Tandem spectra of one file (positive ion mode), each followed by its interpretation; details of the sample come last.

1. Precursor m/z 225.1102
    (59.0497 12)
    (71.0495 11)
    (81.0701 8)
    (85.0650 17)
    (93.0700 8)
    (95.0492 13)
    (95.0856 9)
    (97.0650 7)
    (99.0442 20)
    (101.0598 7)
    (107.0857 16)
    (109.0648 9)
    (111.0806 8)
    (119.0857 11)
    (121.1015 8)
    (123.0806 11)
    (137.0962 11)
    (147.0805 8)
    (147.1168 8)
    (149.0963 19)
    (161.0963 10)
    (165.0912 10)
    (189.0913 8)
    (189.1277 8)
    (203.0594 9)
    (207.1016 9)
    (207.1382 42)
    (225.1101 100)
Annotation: Tentative composition C10H18NaO4+. This scan alone may not settle the call. Eluted at 1.7 min.
Peaks:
- 59.0497: C3H7O+
- 71.0495: C4H7O+
- 81.0701: C6H9+
- 85.0650: C5H9O+
- 93.0700: C7H9+
- 95.0492: C6H7O+
- 95.0856: C7H11+
- 97.0650: C6H9O+
- 99.0442: C5H7O2+
- 101.0598: C5H9O2+
- 107.0857: C8H11+
- 109.0648: C7H9O+
- 111.0806: C7H11O+
- 119.0857: C9H11+
- 123.0806: C8H11O+
- 137.0962: C9H13O+ (CH5NaO3 lost)
- 147.0805: C10H11O+ (H7NaO3 lost)
- 149.0963: C10H13O+ (H5NaO3 lost)
- 165.0912: C10H13O2+ (H5NaO2 lost)
- 225.1101: C10H18NaO4+ (precursor)

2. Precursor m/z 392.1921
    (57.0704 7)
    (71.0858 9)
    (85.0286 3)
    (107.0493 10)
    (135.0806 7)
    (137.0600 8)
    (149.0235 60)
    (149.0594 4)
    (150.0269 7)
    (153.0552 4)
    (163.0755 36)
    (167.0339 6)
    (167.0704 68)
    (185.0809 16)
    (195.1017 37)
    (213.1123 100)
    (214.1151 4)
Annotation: Tentatively Dihydrosyringin, COc1cc(CCCO)cc(OC)c1OC1OC(CO)C(O)C(O)C1O or a related isomer (C17H26O9, [M+NH4]+). Likely class: Organooxygen compounds. Eluted at 1.7 min.
Chance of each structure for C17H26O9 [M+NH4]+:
- Dihydrosyringin, COc1cc(CCCO)cc(OC)c1OC1OC(CO)C(O)C(O)C1O (0.62)
- none of these (0.38)
Peaks:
- 57.0704: C4H9+
- 71.0858: C5H11+
- 107.0493: C7H7O+
- 135.0806: C9H11O+
- 137.0600: C8H9O2+
- 149.0235: C8H5O3+
- 163.0755: C10H11O2+
- 167.0339: C8H7O4+
- 167.0704: C9H11O3+
- 185.0809: C9H13O4+
- 195.1017: C11H15O3+
- 213.1123: C11H17O4+

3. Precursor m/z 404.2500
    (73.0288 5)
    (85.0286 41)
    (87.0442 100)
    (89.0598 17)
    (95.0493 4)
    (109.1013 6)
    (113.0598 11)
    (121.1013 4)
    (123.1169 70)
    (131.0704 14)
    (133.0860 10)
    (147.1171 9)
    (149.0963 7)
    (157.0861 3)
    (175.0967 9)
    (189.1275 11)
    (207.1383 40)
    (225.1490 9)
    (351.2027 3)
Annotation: Fragments with one fitting formula: 147.1171 C11H15+, 123.1169 C9H15+, 109.1013 C8H13+, 89.0598 C4H9O2+, 87.0442 C4H7O2+, 85.0286 C4H5O2+. Often a marker: 89.0598 (polyethylene glycol unit); isomers are possible. No confident formula. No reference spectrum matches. Eluted at 1.9 min.

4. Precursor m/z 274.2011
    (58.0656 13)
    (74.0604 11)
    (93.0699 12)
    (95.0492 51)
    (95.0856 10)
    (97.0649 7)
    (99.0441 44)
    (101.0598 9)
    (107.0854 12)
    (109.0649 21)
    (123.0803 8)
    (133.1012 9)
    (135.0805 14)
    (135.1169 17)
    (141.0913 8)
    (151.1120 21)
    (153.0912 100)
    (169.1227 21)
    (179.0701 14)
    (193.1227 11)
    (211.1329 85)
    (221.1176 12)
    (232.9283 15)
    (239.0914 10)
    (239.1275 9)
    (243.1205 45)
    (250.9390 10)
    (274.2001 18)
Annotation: Tentative composition C14H28NO4+. This scan alone may not settle the call. Eluted at 1.9 min.
Peaks:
- 93.0699: C7H9+
- 95.0492: C6H7O+
- 95.0856: C7H11+
- 97.0649: C6H9O+
- 99.0441: C5H7O2+
- 101.0598: C5H9O2+
- 107.0854: C8H11+
- 109.0649: C7H9O+
- 123.0803: C8H11O+
- 133.1012: C10H13+
- 135.0805: C9H11O+
- 135.1169: C10H15+
- 141.0913: C8H13O2+
- 169.1227: C10H17O2+
- 193.1227: C12H17O2+ (C2H11NO2 lost)
- 211.1329: C12H19O3+ (C2H9NO lost)
- 274.2001: C14H28NO4+ (precursor)

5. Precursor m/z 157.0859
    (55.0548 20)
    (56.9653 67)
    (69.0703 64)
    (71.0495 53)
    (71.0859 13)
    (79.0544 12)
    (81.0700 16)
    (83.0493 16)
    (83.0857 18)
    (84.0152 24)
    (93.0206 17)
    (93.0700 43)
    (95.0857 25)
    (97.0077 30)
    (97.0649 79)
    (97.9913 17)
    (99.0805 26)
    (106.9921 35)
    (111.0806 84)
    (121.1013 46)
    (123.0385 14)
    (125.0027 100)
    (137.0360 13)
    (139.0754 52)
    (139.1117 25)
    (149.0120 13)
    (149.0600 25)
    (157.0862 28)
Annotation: Ion C8H13O3+, likely [M+H]+ of C8H12O3; structure open. Eluted at 1.8 min.
Peaks:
- 55.0548: C4H7+
- 69.0703: C5H9+ (C3H4O3 lost)
- 71.0495: C4H7O+ (C4H6O2 lost)
- 71.0859: C5H11+ (C3H2O3 lost)
- 79.0544: C6H7+ (C2H6O3 lost)
- 81.0700: C6H9+ (C2H4O3 lost)
- 83.0493: C5H7O+ (C3H6O2 lost)
- 83.0857: C6H11+ (C2H2O3 lost)
- 93.0700: C7H9+ (CH2O2 + H2O lost)
- 95.0857: C7H11+ (CH2O3 lost)
- 97.0649: C6H9O+ (C2H4O2 lost)
- 99.0805: C6H11O+ (C2H2O2 lost)
- 111.0806: C7H11O+ (CH2O2 lost)
- 139.0754: C8H11O2+ (H2O lost)
- 157.0862: C8H13O3+ (precursor)

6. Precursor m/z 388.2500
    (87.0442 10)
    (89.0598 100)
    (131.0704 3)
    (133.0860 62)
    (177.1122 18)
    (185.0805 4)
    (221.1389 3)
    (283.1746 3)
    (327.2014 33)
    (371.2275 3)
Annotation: Fragments with one fitting formula: 89.0598 C4H9O2+, 87.0442 C4H7O2+. Often a marker: 89.0598 (polyethylene glycol unit); isomers are possible. Formula candidates: C20H38NO4S+ (88% of fragment height). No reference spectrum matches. Eluted at 1.8 min.

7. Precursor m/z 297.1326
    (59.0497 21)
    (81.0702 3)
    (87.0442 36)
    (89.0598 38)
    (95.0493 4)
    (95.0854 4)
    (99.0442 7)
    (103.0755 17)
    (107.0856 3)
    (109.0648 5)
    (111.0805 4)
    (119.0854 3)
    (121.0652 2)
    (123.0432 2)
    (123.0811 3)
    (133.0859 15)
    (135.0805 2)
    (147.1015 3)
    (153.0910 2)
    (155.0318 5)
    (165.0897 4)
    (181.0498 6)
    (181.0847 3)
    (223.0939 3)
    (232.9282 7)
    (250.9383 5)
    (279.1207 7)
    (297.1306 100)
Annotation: Ion C13H22NaO6+, likely [M+Na]+ of C13H22O6; structure open. This scan alone may not settle the call. Eluted at 1.9 min.
Peaks:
- 59.0497: C3H7O+
- 81.0702: C6H9+
- 87.0442: C4H7O2+
- 89.0598: C4H9O2+
- 95.0493: C6H7O+
- 95.0854: C7H11+
- 99.0442: C5H7O2+
- 103.0755: C5H11O2+
- 107.0856: C8H11+
- 109.0648: C7H9O+
- 111.0805: C7H11O+
- 119.0854: C9H11+
- 121.0652: C8H9O+
- 123.0432: C7H7O2+
- 123.0811: C8H11O+
- 133.0859: C6H13O3+
- 135.0805: C9H11O+
- 147.1015: C7H15O3+
- 153.0910: C9H13O2+
- 155.0318: C5H8NaO4+
- 165.0897: C8H14NaO2+
- 181.0847: C8H14NaO3+
- 223.0939: C10H16NaO4+ (C3H6O2 lost)
- 279.1207: C13H20NaO5+ (H2O lost)
- 297.1306: C13H22NaO6+ (precursor)

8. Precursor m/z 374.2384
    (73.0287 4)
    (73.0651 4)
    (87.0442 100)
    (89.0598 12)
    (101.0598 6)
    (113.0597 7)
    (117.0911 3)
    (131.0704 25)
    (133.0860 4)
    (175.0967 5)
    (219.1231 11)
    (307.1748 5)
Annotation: Tentative composition C15H36NO9+. Eluted at 1.9 min.
Chance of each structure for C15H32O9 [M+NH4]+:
- COC(O)COCCOCCOCCOCCOCCOCCO (0.41)
- none of these (0.59)
Peaks:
- 73.0651: C4H9O+
- 87.0442: C4H7O2+
- 89.0598: C4H9O2+
- 101.0598: C5H9O2+
- 113.0597: C6H9O2+
- 131.0704: C6H11O3+
- 133.0860: C6H13O3+
- 175.0967: C8H15O4+
- 307.1748: C14H27O7+ (CH9NO2 lost)

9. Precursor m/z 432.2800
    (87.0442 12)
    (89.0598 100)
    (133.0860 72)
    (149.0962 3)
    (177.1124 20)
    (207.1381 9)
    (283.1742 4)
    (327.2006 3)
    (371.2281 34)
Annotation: Tentatively Nonaethylene glycol, OCCOCCOCCOCCOCCOCCOCCOCCOCCO (C18H38O10, [M+NH4]+). This ion alone may not settle the call. Eluted at 2.0 min.
Peaks:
- 87.0442: C4H7O2+
- 89.0598: C4H9O2+
- 133.0860: C6H13O3+
- 177.1124: C8H17O4+
- 207.1381: C13H19O2+
- 283.1742: C12H27O7+
- 371.2281: C16H35O9+ (C2H7NO lost)

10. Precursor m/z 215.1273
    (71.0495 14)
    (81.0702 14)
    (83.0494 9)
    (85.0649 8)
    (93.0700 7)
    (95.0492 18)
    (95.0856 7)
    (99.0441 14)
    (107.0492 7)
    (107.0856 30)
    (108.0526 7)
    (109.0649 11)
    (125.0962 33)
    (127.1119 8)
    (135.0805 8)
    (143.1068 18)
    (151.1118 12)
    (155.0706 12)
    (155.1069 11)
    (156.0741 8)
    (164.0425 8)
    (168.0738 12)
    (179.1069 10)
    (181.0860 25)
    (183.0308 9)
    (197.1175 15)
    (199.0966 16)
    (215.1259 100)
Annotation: Precursor loses H2O to 197.1175, 2 H2O to 179.1069, C2H4O2 to 155.1069, CH2O2 + H2O to 151.1118. Formula candidates: C11H19O4+ (91% of fragment height). If C11H19O4+: main product ions: 199.0966 C10H15O4+, 197.1175 C11H17O3+, 181.0860 C10H13O3+, 179.1069 C11H15O2+, 155.1069 C9H15O2+, 155.0706 C8H11O3+, 151.1118 C10H15O+, 143.1068 C8H15O2+, 135.0805 C9H11O+, 127.1119 C8H15O+, 109.0649 C7H9O+, 107.0856 C8H11+, 107.0492 C7H7O+, 99.0441 C5H7O2+, 95.0856 C7H11+, 95.0492 C6H7O+, 93.0700 C7H9+, 85.0649 C5H9O+, 83.0494 C5H7O+, 81.0702 C6H9+, 71.0495 C4H7O+. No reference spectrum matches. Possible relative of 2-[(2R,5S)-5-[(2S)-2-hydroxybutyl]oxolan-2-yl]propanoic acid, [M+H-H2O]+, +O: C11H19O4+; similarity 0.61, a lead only. Eluted at 1.7 min.

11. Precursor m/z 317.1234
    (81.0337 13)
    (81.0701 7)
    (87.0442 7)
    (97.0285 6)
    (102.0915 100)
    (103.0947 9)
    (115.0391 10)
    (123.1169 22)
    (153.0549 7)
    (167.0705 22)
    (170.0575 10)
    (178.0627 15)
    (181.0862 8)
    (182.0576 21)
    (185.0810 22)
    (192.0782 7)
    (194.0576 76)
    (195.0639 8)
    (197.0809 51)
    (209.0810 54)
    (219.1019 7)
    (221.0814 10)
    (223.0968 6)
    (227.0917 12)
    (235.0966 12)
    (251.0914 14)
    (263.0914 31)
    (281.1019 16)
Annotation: Ion C14H21O8+, likely [M+H]+ of C14H20O8; structure open. Eluted at 1.8 min.
Peaks:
- 81.0337: C5H5O+
- 81.0701: C6H9+
- 87.0442: C4H7O2+
- 97.0285: C5H5O2+
- 115.0391: C5H7O3+
- 123.1169: C9H15+
- 153.0549: C8H9O3+
- 167.0705: C9H11O3+
- 170.0575: C8H10O4+•
- 178.0627: C10H10O3+•
- 181.0862: C10H13O3+
- 182.0576: C9H10O4+•
- 185.0810: C9H13O4+
- 194.0576: C10H10O4+•
- 197.0809: C10H13O4+
- 209.0810: C11H13O4+
- 219.1019: C13H15O3+ (CH6O5 lost)
- 221.0814: C12H13O4+ (C2H8O4 lost)
- 223.0968: C12H15O4+ (C2H6O4 lost)
- 227.0917: C11H15O5+ (C3H6O3 lost)
- 235.0966: C13H15O4+ (CH6O4 lost)
- 251.0914: C13H15O5+ (CH6O3 lost)
- 263.0914: C14H15O5+ (3 H2O lost)
- 281.1019: C14H17O6+ (2 H2O lost)

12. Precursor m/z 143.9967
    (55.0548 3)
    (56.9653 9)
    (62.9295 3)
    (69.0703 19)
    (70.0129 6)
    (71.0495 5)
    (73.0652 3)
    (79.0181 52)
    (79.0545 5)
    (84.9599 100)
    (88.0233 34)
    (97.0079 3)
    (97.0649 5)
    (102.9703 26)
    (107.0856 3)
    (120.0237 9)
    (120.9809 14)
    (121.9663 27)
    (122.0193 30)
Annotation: Fragments with one fitting formula: 79.0181 C5H3O+. No confident formula. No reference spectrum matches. Eluted at 1.8 min.

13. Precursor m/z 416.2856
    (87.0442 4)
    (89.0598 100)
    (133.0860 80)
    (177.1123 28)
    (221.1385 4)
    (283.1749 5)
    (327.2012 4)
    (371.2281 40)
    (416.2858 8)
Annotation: Ion C18H42NO9+, likely [M+NH4]+ of C18H38O9; structure open. Likely class: Organooxygen compounds. Eluted at 2.0 min.
Chance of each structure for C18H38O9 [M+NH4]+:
- 3,6,9,12,15,18,21,24-octaoxahexacosan-1-ol, CCOCCOCCOCCOCCOCCOCCOCCOCCO (0.41)
- none of these (0.59)
Peaks:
- 89.0598: C4H9O2+
- 133.0860: C6H13O3+
- 177.1123: C8H17O4+
- 221.1385: C10H21O5+
- 283.1749: C12H27O7+
- 327.2012: C14H31O8+ (C4H11NO lost)
- 371.2281: C16H35O9+ (C2H7N lost)
- 416.2858: C18H42NO9+ (precursor)

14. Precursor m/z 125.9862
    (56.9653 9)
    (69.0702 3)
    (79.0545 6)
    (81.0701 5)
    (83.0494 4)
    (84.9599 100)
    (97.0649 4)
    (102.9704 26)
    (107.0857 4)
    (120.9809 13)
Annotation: Likely calcium adduct ion: CaC3H4NO2+. Eluted at 1.8 min.

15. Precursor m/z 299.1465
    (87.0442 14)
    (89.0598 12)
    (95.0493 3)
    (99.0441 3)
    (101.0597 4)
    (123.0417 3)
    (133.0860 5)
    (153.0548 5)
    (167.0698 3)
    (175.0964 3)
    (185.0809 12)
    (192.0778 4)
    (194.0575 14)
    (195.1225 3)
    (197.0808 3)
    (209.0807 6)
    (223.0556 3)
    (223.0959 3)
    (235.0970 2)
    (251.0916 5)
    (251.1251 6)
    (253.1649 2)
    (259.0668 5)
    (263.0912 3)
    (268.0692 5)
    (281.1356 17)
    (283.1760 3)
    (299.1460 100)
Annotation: Tentative composition C13H24NaO6+. Eluted at 1.7 min.
Peaks:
- 87.0442: C4H7O2+
- 89.0598: C4H9O2+
- 95.0493: C6H7O+
- 99.0441: C5H7O2+
- 101.0597: C5H9O2+
- 123.0417: C5H8NaO2+
- 133.0860: C6H13O3+
- 153.0548: C8H9O3+
- 175.0964: C8H15O4+
- 185.0809: C9H13O4+
- 195.1225: C8H19O5+
- 197.0808: C10H13O4+
- 251.1251: C12H20NaO4+ (CH4O2 lost)
- 281.1356: C13H22NaO5+ (H2O lost)
- 299.1460: C13H24NaO6+ (precursor)

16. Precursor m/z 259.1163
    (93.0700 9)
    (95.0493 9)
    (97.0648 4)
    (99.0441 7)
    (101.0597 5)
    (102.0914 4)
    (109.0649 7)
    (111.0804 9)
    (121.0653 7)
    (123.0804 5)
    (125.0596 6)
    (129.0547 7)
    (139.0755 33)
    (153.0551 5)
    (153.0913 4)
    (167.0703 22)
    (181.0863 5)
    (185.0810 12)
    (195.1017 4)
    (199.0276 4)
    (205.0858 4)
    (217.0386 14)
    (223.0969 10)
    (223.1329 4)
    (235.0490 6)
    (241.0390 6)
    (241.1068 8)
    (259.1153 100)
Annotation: Precursor loses H2O to 241.1068, 3 H2O to 205.0858. Fragments with one fitting formula: 153.0551 C8H9O3+, 121.0653 C8H9O+, 93.0700 C7H9+. No confident formula. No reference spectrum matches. Eluted at 1.7 min.

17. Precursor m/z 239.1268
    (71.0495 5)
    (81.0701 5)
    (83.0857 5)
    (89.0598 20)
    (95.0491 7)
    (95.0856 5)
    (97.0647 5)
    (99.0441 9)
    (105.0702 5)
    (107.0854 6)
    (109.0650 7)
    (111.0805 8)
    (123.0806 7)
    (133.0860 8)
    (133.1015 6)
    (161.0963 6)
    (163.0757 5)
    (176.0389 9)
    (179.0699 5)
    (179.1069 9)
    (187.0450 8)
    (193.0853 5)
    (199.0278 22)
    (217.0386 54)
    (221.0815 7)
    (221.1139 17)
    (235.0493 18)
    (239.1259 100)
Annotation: Precursor loses C2H4O2 to 179.1069, C5H8O4 to 107.0854. Fragments with one fitting formula: 133.1015 C10H13+, 107.0854 C8H11+, 105.0702 C8H9+, 95.0856 C7H11+, 89.0598 C4H9O2+, 83.0857 C6H11+, 81.0701 C6H9+, 71.0495 C4H7O+. Often a marker: 89.0598 (polyethylene glycol unit); isomers are possible. No confident formula. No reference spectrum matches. Eluted at 1.8 min.

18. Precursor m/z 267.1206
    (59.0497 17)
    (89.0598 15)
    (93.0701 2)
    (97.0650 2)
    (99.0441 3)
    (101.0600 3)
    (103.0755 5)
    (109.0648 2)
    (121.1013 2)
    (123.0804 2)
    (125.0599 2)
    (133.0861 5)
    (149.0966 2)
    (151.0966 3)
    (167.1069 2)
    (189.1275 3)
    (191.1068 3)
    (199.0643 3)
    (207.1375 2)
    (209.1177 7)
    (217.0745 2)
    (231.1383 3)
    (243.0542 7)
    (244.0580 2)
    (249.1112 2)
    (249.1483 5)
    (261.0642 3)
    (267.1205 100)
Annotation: Tentative composition C12H20NaO5+. This scan alone may not settle the call. Eluted at 1.9 min.
Peaks:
- 59.0497: C3H7O+
- 89.0598: C4H9O2+
- 93.0701: C7H9+
- 97.0650: C6H9O+
- 99.0441: C5H7O2+
- 101.0600: C5H9O2+
- 103.0755: C5H11O2+
- 109.0648: C7H9O+
- 123.0804: C8H11O+
- 125.0599: C7H9O2+
- 133.0861: C6H13O3+
- 149.0966: C10H13O+
- 151.0966: C6H15O4+
- 167.1069: C10H15O2+
- 191.1068: C12H15O2+ (H5NaO3 lost)
- 209.1177: C12H17O3+ (H3NaO2 lost)
- 249.1112: C12H18NaO4+ (H2O lost)
- 267.1205: C12H20NaO5+ (precursor)

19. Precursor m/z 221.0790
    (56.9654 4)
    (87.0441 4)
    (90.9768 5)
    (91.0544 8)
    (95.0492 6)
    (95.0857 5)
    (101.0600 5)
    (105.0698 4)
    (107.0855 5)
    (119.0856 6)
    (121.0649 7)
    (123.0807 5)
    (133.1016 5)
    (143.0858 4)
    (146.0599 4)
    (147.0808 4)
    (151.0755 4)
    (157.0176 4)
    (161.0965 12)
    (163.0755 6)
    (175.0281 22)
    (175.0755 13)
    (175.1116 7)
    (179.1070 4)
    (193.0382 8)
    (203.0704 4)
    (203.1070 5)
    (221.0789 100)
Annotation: Composition C10H14NaO4+; not identified further. This ion alone may not settle the call. Eluted at 1.9 min.

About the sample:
Species: Homo sapiens
Instrument: Q Exactive
Sample metadata: clinical group: healthy; method: C18 positive ESI, Q Exactive; material: oral cavity; extract: ethanol-water (9:1)
Title: Amerindians UrbanizationGradient
MassIVE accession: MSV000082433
